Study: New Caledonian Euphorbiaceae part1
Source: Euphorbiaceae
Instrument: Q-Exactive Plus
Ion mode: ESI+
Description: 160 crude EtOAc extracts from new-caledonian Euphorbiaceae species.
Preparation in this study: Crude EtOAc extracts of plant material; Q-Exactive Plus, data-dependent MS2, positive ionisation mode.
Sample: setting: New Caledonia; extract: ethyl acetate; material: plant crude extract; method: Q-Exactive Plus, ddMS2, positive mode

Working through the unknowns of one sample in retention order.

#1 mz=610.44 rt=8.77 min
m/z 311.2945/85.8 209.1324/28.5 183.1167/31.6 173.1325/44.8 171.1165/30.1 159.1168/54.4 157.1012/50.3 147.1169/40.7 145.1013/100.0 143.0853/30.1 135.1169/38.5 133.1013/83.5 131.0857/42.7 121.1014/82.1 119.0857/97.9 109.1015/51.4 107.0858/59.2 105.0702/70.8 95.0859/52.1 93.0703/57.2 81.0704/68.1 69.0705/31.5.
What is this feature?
Low-mass fragments fit 173.1325 C13H17+, 171.1165 C13H15+, 159.1168 C12H15+, 157.1012 C12H13+, 143.0853 C11H11+, 131.0857 C10H11+, 119.0857 C9H11+, 109.1015 C8H13+, 107.0858 C8H11+, 105.0702 C8H9+, 95.0859 C7H11+, 93.0703 C7H9+, 81.0704 C6H9+, 69.0705 C5H9+.

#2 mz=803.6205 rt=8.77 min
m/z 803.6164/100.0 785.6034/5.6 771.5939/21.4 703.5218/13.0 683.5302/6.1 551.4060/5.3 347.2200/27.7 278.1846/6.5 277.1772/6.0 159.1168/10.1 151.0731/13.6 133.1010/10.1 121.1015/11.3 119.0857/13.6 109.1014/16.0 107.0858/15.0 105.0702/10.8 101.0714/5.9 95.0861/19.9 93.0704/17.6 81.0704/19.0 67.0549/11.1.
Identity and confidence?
Low-mass fragments fit 159.1168 C12H15+, 119.0857 C9H11+, 109.1014 C8H13+, 107.0858 C8H11+, 105.0702 C8H9+, 101.0714 C4H9N2O+, 95.0861 C7H11+, 93.0704 C7H9+, 81.0704 C6H9+, 67.0549 C5H7+.

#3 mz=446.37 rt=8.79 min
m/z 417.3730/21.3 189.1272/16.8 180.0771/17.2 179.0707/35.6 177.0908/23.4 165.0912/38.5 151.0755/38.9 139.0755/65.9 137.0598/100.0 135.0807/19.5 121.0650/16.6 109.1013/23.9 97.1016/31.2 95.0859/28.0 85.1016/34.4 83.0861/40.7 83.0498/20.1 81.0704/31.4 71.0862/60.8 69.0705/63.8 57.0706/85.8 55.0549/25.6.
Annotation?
Tentative composition C29H49O3+. What was isolated is the M+1 isotope of that ion. (p = 0.81)
